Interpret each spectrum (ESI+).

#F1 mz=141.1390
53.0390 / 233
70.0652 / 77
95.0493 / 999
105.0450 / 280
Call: Likely formula C8H16N2 ([M+H]+, ion C8H17N2+). Much of the strong signal is not assigned to this ion. The spectrum may be mixed. Observed at 6.9 min. CE 30.

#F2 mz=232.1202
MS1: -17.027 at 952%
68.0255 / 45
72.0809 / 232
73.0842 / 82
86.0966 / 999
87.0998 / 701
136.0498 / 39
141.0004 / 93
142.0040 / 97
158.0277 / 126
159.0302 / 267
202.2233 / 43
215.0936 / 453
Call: Neutral losses: NH3 to 215.0936. Low-mass fragments fit 86.0966 C5H12N+, 72.0809 C4H10N+. Commonly read as 86.0966 (leucine or isoleucine immonium), though other structures fit. Observed at 6.9 min. CE 30.

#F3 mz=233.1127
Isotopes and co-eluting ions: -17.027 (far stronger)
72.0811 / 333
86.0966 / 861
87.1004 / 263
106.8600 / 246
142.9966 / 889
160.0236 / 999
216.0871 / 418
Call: Neutral losses: NH3 to 216.0871. Low-mass fragments fit 86.0966 C5H12N+, 72.0811 C4H10N+. Commonly read as 86.0966 (leucine or isoleucine immonium), though other structures fit. Observed at 6.9 min. CE 30.

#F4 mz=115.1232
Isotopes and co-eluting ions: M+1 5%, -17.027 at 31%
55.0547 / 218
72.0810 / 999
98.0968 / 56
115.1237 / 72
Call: Likely formula C6H14N2 ([M+H]+, ion C6H15N2+). Observed at 6.9 min. CE 30.
Possible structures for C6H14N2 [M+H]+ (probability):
2,4,5-trimethylimidazolidine, CC1NC(C)C(C)N1 4%
2-methyl-1,3-diazepane, CC1NCCCCN1 4%
N'-ethenylbutane-1,4-diamine, C=CNCCCCN 4%
2-(aziridin-1-yl)-2-methylpropan-1-amine, CC(C)(CN)N1CC1 3%
not listed 85%
Peak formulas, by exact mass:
55.0547 = C4H7+ (loss of C2H8N2)
72.0810 = C4H10N+ (loss of C2H5N)
98.0968 = C6H12N+ (loss of NH3)
115.1237 = C6H15N2+ (precursor)

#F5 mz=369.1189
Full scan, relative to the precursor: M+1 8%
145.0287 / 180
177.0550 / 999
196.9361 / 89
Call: Likely 3-O-Feruloylquinic acid, COc1cc(C=CC(=O)OC2CC(O)(C(=O)O)CC(O)C2O)ccc1O or a close isomer (C17H20O9, [M+H]+). Observed at 6.9 min. CE 30.
Possible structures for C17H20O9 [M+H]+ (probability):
3-O-Feruloylquinic acid, COc1cc(C=CC(=O)OC2CC(O)(C(=O)O)CC(O)C2O)ccc1O 21%
not listed 79%
Peak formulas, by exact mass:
145.0287 = C9H5O2+
177.0550 = C10H9O3+

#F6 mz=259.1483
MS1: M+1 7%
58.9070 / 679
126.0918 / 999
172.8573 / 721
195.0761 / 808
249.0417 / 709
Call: Composition C12H23N2O2S+; not identified further. A better scan would help confirm this. Much of the strong signal is not assigned to this ion. Observed at 6.9 min. CE 30.

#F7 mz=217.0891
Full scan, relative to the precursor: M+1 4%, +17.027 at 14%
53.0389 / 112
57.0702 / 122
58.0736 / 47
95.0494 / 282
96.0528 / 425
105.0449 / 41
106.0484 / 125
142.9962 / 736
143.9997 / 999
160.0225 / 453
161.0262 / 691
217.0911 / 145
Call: Probably not a sample metabolite as such: magnesium adduct ion, MgC4H16N3O4Na+. Observed at 6.9 min. CE 30.

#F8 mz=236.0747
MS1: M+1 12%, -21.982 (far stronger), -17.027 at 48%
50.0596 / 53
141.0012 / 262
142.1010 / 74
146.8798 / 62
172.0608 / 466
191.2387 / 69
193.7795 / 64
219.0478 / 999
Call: Ion formula probably C12H14NO2S+. A better scan would help confirm this. Observed at 7.0 min. CE 30.
Peak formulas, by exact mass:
141.0012 = C6H5O2S+ (loss of C6H9N)
219.0478 = C12H11O2S+ (loss of NH3)

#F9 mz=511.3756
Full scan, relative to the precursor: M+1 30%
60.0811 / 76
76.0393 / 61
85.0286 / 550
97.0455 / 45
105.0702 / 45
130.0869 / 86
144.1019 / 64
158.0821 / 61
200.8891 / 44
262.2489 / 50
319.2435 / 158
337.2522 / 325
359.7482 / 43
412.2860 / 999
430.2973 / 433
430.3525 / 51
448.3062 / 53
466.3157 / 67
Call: Likely formula C28H47NO6 ([M+NH4]+, ion C28H51N2O6+). A better scan would help confirm this. Observed at 7.0 min. CE 30.
Possible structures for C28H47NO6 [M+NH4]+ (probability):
CCOC(=O)CNC(=O)CCC(C)C1CCC2C3C(O)CC4CC(O)CCC4(C)C3CC(O)C12C 29%
not listed 71%
Peak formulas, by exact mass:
60.0811 = C3H10N+
76.0393 = C2H6NO2+
85.0286 = C4H5O2+
105.0702 = C8H9+
130.0869 = C6H12NO2+
144.1019 = C7H14NO2+
158.0821 = C7H12NO3+
412.2860 = C26H38NO3+ (loss of C2H13NO3)
430.2973 = C26H40NO4+ (loss of C2H11NO2)
430.3525 = C24H48NO5+ (loss of C4H3NO)
448.3062 = C26H42NO5+ (loss of C2H9NO)

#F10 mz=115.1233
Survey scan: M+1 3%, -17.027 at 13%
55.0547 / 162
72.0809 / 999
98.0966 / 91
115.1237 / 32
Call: Likely formula C6H14N2 ([M+H]+, ion C6H15N2+). Observed at 7.0 min. CE 30.
Possible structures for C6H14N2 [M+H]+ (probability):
2,4,5-trimethylimidazolidine, CC1NC(C)C(C)N1 4%
2-methyl-1,3-diazepane, CC1NCCCCN1 4%
N'-ethenylbutane-1,4-diamine, C=CNCCCCN 4%
2-(aziridin-1-yl)-2-methylpropan-1-amine, CC(C)(CN)N1CC1 3%
not listed 85%
Peak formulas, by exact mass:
55.0547 = C4H7+ (loss of C2H8N2)
72.0809 = C4H10N+ (loss of C2H5N)
98.0966 = C6H12N+ (loss of NH3)
115.1237 = C6H15N2+ (precursor)

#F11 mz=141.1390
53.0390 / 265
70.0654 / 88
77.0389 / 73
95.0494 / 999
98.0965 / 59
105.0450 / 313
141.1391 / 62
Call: Likely formula C8H16N2 ([M+H]+, ion C8H17N2+). Much of the strong signal is not assigned to this ion. The spectrum may be mixed. Observed at 7.0 min. CE 30.

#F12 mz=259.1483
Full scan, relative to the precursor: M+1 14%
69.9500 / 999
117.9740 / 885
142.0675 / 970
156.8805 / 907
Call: Composition C12H23N2O2S+; not identified further. A better scan would help confirm this. Observed at 7.0 min. CE 30.

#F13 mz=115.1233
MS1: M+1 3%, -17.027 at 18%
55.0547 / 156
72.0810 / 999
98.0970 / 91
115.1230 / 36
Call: Likely formula C6H14N2 ([M+H]+, ion C6H15N2+). Observed at 7.0 min. CE 30.
Possible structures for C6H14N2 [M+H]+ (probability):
2,4,5-trimethylimidazolidine, CC1NC(C)C(C)N1 4%
2-methyl-1,3-diazepane, CC1NCCCCN1 4%
N'-ethenylbutane-1,4-diamine, C=CNCCCCN 4%
2-(aziridin-1-yl)-2-methylpropan-1-amine, CC(C)(CN)N1CC1 3%
not listed 85%
Peak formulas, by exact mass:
55.0547 = C4H7+ (loss of C2H8N2)
72.0810 = C4H10N+ (loss of C2H5N)
98.0970 = C6H12N+ (loss of NH3)
115.1230 = C6H15N2+ (precursor)

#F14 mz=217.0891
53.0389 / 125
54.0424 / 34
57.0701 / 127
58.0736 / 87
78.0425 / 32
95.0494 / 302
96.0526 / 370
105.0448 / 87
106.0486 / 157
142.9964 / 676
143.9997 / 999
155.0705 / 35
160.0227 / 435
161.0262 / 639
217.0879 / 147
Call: Probably not a sample metabolite as such: magnesium adduct ion, MgC4H16N3O4Na+. Observed at 7.0 min. CE 30.

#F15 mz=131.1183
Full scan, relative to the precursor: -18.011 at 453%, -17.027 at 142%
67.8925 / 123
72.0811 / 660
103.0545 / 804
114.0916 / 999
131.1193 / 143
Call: Tentatively N-acetylputrescine, CC(=O)NCCCCN (C6H14N2O, [M+H]+). Observed at 7.0 min. CE 30.
Possible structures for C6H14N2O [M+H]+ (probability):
N-acetylputrescine, CC(=O)NCCCCN 55%
not listed 45%
Peak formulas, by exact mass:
72.0811 = C4H10N+ (loss of C2H5NO)
114.0916 = C6H12NO+ (loss of NH3)
131.1193 = C6H15N2O+ (precursor)

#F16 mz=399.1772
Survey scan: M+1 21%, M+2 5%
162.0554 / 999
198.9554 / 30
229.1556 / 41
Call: Tentative formulas, best first: C18H27N2O8+ (70% of fragment height). Under C18H27N2O8+: main product ions: 229.1556 C11H21N2O3+, 162.0554 C9H8NO2+. Observed at 7.0 min. CE 30.

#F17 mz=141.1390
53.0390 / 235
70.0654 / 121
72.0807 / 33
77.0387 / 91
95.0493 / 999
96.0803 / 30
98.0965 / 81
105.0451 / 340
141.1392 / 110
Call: Likely formula C8H16N2 ([M+H]+, ion C8H17N2+). Much of the strong signal is not assigned to this ion. The spectrum may be mixed. Observed at 7.1 min. CE 30.

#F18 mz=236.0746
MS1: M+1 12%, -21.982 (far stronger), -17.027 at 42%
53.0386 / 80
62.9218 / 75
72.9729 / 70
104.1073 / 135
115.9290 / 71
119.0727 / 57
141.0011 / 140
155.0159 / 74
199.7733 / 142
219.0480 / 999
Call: Ion formula probably C12H14NO2S+. Observed at 7.1 min. CE 30.
Peak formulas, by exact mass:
53.0386 = C4H5+
141.0011 = C6H5O2S+ (loss of C6H9N)
155.0159 = C7H7O2S+ (loss of C5H7N)
219.0480 = C12H11O2S+ (loss of NH3)

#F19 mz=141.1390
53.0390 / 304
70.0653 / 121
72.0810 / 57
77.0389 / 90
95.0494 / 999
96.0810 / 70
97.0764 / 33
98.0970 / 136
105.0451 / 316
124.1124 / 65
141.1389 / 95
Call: Likely formula C8H16N2 ([M+H]+, ion C8H17N2+). Much of the strong signal is not assigned to this ion. The spectrum may be mixed. Observed at 7.1 min. CE 30.

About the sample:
Species: Homo sapiens
Acquired on: Thermo Q Exactive Plus Orbitrap
Study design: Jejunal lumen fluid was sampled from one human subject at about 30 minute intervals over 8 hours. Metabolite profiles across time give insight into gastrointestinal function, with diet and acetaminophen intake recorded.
This injection: method: HILIC, positive mode; time: time point 15; material: jejunum lumen supernatant; factor: Time point 15
Project: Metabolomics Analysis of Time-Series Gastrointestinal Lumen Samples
